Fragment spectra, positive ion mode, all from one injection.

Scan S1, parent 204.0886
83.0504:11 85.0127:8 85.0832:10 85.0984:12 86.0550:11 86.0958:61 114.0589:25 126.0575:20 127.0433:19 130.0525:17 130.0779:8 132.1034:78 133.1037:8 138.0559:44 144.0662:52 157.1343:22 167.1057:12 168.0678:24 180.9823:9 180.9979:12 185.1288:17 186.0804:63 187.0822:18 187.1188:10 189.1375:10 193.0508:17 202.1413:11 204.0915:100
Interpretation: Mass differences fit H2O to 186.0804, 2 H2O to 168.0678, C2H4O2 to 144.0662. Small ions: 126.0575 C6H8NO2+, 86.0958 C5H12N+. Often a marker: 86.0958 (leucine or isoleucine immonium); isomers are possible. No formula scored well. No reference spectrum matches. Retention time: 46 s.

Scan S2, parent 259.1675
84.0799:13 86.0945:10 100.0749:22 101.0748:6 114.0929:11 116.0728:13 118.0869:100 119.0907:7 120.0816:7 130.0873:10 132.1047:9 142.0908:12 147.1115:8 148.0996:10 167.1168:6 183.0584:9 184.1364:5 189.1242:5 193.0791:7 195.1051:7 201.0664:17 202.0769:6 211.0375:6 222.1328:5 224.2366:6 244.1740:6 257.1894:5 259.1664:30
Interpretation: Best ion formula, uncertain: C12H23N2O4+. A better scan would help confirm this. (p = 0.59). Retention time: 137 s.
Annotated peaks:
- 84.0799: C5H10N+
- 100.0749: C5H10NO+
- 114.0929: C6H12NO+
- 116.0728: C5H10NO2+
- 118.0869: C5H12NO2+
- 120.0816: C8H10N+
- 130.0873: C6H12NO2+
- 132.1047: C6H14NO2+
- 148.0996: C6H14NO3+
- 184.1364: C10H18NO2+
- 189.1242: C8H17N2O3+
- 195.1051: C11H15O3+
- 259.1664: C12H23N2O4+ precursor

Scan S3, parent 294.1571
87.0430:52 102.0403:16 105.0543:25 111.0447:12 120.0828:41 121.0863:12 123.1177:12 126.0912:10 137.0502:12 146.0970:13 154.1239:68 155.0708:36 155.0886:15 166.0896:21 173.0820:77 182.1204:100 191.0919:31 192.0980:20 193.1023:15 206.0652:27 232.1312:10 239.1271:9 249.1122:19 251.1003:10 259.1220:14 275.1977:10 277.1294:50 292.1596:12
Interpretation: Best ion formula, uncertain: C12H24NO7+. (p = 0.59). Retention time: 185 s.
Annotated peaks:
- 87.0430: C4H7O2+
- 105.0543: C4H9O3+
- 111.0447: C6H7O2+
- 123.1177: C9H15+
- 154.1239: C9H16NO+
- 155.0708: C8H11O3+
- 173.0820: C8H13O4+
- 182.1204: C10H16NO2+
- 191.0919: C8H15O5+
- 206.0652: C7H12NO6+
- 259.1220: C12H19O6+
- 277.1294: C12H21O7+

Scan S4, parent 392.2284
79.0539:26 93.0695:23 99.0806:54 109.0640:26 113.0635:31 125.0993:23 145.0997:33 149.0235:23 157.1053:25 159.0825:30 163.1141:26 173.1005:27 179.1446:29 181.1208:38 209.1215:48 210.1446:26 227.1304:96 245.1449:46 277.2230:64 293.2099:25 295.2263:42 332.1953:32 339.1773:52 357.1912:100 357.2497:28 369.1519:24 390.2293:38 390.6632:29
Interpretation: Best ion formula, uncertain: C18H34NO8+. This ion alone may not settle the call. Retention time: 245 s.

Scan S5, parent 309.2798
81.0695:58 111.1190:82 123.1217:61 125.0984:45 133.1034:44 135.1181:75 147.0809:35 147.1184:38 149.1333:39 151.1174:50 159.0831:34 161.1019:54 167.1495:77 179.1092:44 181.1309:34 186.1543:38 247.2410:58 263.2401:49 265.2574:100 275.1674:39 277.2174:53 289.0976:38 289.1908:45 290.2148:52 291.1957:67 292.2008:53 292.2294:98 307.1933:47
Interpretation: Best ion formula, uncertain: C20H37O2+. Some main peaks are unassigned, so the spectrum may be mixed. Retention time: 246 s.

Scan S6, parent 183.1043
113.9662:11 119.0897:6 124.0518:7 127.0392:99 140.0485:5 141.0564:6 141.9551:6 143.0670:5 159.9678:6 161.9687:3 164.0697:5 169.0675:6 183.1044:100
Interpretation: Likely formula C10H14O3 ([M+H]+, ion C10H15O3+). A better scan would help confirm this. (p = 0.91). Retention time: 282 s.
Annotated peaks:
- 127.0392: C6H7O3+
- 141.0564: C7H9O3+
- 183.1044: C10H15O3+ precursor

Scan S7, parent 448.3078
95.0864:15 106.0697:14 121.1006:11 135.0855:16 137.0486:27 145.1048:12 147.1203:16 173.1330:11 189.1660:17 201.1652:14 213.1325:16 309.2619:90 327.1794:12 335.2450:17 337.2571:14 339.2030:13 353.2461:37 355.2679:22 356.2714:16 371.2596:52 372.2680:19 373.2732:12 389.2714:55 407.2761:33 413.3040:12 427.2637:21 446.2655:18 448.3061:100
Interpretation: Best ion formula, uncertain: C26H42NO5+. (p = 0.80). Retention time: 325 s.
Annotated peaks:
- 95.0864: C7H11+
- 121.1006: C9H13+
- 173.1330: C13H17+
- 189.1660: C14H21+
- 201.1652: C15H21+
- 309.2619: C23H33+
- 337.2571: C24H33O+
- 353.2461: C24H33O2+
- 355.2679: C24H35O2+
- 371.2596: C24H35O3+
- 373.2732: C24H37O3+
- 389.2714: C24H37O4+
- 448.3061: C26H42NO5+ precursor

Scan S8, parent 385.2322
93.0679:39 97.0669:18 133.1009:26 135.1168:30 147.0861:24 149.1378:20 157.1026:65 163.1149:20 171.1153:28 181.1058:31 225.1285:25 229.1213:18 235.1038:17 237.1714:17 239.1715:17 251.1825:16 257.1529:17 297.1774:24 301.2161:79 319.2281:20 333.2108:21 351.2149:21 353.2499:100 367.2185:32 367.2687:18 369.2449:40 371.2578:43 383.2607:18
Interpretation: Candidate ion formulas, none certain: C19H33N2O6+ 0.22. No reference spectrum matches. Retention time: 331 s.

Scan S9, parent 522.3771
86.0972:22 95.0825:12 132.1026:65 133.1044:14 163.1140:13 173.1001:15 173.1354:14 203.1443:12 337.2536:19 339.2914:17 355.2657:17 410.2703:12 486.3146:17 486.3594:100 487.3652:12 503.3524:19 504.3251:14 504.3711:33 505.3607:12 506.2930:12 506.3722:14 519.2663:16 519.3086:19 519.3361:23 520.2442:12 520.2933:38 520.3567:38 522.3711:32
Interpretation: Best ion formula, uncertain: C30H52NO6+. Retention time: 332 s.

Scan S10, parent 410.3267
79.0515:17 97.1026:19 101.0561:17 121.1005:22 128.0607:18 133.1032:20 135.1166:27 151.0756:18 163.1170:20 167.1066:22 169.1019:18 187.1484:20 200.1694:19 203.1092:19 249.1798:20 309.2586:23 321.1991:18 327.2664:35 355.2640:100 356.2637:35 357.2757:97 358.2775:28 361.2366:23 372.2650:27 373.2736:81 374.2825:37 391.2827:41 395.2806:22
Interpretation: Best ion formula, uncertain: C24H44NO4+. Retention time: 350 s.

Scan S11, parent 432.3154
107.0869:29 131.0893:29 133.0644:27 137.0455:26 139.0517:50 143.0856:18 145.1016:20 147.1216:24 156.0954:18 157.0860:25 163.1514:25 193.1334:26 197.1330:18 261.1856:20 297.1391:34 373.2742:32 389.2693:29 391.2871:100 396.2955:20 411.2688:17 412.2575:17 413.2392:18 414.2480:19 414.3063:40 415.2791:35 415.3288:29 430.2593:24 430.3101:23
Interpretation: Best ion formula, uncertain: C26H42NO4+. (p = 0.59). Retention time: 358 s.
Annotated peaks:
- 107.0869: C8H11+
- 133.0644: C9H9O+
- 143.0856: C11H11+
- 145.1016: C11H13+
- 157.0860: C8H13O3+
- 197.1330: C15H17+
- 261.1856: C17H25O2+
- 373.2742: C24H37O3+
- 389.2693: C24H37O4+
- 391.2871: C24H39O4+
- 396.2955: C26H38NO2+
- 414.3063: C26H40NO3+

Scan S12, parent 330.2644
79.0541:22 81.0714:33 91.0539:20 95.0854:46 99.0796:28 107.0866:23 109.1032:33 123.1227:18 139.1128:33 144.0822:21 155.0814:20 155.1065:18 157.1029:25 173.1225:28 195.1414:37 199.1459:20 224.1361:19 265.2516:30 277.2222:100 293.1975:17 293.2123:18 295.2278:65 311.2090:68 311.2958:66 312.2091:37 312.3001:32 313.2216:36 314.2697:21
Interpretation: Best ion formula, uncertain: C18H36NO4+. Retention time: 398 s.

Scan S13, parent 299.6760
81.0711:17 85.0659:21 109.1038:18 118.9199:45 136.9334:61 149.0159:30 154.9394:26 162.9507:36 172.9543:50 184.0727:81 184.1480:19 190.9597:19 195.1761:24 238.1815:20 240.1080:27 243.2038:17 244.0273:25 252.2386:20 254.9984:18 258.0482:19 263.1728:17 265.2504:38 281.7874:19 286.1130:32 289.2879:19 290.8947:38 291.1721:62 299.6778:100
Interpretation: Small ions: 81.0711 C6H9+. No formula scored well. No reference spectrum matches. Retention time: 506 s.

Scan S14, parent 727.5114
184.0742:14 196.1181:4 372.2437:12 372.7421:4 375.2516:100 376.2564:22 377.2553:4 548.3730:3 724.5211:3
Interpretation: Best ion formula, uncertain: C42H72NaO8+. (p = 0.86). Retention time: 513 s.

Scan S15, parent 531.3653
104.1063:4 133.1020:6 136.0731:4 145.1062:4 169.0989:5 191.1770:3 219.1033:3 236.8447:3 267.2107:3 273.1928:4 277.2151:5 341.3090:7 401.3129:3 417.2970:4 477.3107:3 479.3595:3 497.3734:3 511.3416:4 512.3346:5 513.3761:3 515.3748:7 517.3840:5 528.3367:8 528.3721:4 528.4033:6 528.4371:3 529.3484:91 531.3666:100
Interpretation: Best ion formula, uncertain: C30H52NaO6+. A better scan would help confirm this. Retention time: 535 s.

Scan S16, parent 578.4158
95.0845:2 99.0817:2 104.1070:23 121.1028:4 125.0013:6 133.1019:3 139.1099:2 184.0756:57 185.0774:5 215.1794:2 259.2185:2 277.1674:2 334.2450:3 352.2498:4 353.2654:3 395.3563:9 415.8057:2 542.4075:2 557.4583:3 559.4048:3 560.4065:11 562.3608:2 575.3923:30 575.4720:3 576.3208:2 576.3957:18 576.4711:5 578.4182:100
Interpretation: Likely the lipid PC O-22:1 (C30H60NO7P, [M+H]+). (p = 0.85). Retention time: 573 s.
Annotated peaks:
- 104.1070: C5H14NO+
- 121.1028: C9H13+
- 125.0013: C2H6O4P+
- 133.1019: C10H13+
- 395.3563: C25H47O3+
- 560.4065: C30H59NO6P+
- 578.4182: C30H61NO7P+ precursor

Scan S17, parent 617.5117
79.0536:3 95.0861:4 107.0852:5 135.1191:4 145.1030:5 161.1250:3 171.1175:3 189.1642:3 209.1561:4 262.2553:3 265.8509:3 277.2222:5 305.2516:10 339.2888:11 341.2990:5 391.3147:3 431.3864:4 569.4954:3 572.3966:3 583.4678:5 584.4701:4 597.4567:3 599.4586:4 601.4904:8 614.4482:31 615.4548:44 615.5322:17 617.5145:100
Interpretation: Small ions: 135.1191 C10H15+. No formula scored well. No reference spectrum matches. Retention time: 633 s.

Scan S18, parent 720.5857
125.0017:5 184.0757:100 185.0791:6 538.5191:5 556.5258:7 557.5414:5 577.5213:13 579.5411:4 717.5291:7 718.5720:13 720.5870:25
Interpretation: Likely the lipid PC O-32:1 (C40H80NO7P, [M+H]+). What was isolated is the M+2 isotope of that ion. (p = 0.73). Retention time: 724 s.

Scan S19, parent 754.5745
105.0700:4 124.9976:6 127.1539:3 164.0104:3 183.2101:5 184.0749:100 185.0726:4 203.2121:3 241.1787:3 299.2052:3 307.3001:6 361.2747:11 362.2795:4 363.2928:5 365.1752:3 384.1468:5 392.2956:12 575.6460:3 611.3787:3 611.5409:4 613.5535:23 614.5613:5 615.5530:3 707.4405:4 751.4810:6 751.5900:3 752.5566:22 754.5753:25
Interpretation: Best ion formula, uncertain: C43H81NO7P+. (p = 0.58). Retention time: 785 s.
Annotated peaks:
- 105.0700: C8H9+
- 183.2101: C13H27+
- 307.3001: C21H39O+
- 361.2747: C23H37O3+
- 363.2928: C23H39O3+
- 754.5753: C43H81NO7P+ precursor

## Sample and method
Sample origin: Mus musculus
Instrument: maXis
Preparation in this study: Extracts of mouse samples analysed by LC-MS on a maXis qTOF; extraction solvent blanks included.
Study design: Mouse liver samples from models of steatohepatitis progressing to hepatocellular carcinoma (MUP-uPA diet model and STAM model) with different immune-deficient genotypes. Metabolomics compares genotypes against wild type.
Model: MUP-uPA
Genotype: Cd8a knockout
Data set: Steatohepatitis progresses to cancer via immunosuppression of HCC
